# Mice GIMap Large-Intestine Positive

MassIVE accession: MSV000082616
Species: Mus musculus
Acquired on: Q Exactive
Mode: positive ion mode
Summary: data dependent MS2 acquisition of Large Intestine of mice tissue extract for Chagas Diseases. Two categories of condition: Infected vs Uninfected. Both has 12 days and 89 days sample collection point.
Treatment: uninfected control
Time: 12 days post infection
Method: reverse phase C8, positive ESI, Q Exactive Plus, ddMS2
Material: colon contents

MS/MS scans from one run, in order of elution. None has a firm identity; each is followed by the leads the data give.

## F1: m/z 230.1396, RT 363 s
70.0653;12 C4H8N+ | 86.0965;22 C5H12N+ | 98.0966;26 C6H12N+ | 100.0759;11 | 105.0699;11 C8H9+ | 142.0866;22 | 148.0863;9 C8H10N3+ | 156.0810;14 | 212.1647;11 | 230.1396;100 C12H16N5+ precursor
What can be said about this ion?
Likely formula C12H15N5 ([M+H]+, ion C12H16N5+). This scan alone may not settle the call.
Structure candidates for C12H15N5 [M+H]+, most likely first: 39% Cc1cc(Nc2cc(C)nc(C)n2)nc(C)n1 | 6% Cc1cc(C)nc(Nc2nc(C)cc(C)n2)n1 | 55% not listed

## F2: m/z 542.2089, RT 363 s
69.0336;32 C4H5O+ | 97.0288;33 C5H5O2+ | 126.0555;38 C6H8NO2+ | 138.0553;57 C7H8NO2+ | 144.0658;56 C6H10NO3+ | 157.0495;36 C7H9O4+ | 186.0767;66 C8H12NO4+ | 204.0867;100 C8H14NO5+ | 522.1635;27 | 524.1779;60
Identity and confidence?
Tentative composition C21H36NO15+. Likely class: Organooxygen compounds.

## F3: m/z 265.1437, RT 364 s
59.0495;95 C3H7O+ | 67.0544;66 C5H7+ | 81.0700;85 C6H9+ | 93.0699;81 C7H9+ | 95.0856;81 C7H11+ | 105.0701;71 C8H9+ | 119.0857;56 C9H11+ | 201.1276;53 C14H17O+ | 247.1328;93 C15H19O3+ | 265.1438;100 C15H21O4+ precursor
Best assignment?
Likely formula C15H20O4 ([M+H]+, ion C15H21O4+).

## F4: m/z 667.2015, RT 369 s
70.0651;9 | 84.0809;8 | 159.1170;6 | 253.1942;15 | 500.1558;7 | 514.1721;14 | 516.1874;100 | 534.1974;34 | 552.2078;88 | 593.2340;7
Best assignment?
Low-mass fragments fit 159.1170 C12H15+, 84.0809 C5H10N+, 70.0651 C4H8N+.

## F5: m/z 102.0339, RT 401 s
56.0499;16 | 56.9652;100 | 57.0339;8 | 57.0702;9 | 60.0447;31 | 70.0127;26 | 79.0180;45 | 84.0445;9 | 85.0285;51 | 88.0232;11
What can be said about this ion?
Unknown.

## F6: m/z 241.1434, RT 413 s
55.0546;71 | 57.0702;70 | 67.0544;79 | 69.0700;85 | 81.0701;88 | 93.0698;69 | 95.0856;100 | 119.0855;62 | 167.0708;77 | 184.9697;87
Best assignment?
Losses from the precursor: C6H10O4 to 95.0856. Low-mass fragments fit 167.0708 C9H11O3+, 119.0855 C9H11+, 95.0856 C7H11+, 93.0698 C7H9+, 81.0701 C6H9+, 69.0700 C5H9+, 67.0544 C5H7+, 57.0702 C4H9+, 55.0546 C4H7+.

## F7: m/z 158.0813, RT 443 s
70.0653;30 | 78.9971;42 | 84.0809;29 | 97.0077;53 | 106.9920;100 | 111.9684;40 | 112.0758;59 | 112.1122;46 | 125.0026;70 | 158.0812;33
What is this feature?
Composition C7H12NO3+; not identified further. Much of the strong signal is not assigned to this ion.

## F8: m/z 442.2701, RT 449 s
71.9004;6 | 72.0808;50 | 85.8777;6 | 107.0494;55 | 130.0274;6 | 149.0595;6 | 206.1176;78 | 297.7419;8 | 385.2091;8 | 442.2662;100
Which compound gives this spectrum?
Formula candidates: C25H36N3O4+ (score 0.79, explains 68%). Top candidate: [M+H]+ of C25H35N3O4. Under C25H36N3O4+: main product ions: 206.1176 C12H16NO2+, 149.0595 C9H9O2+, 107.0494 C7H7O+, 72.0808 C4H10N+.
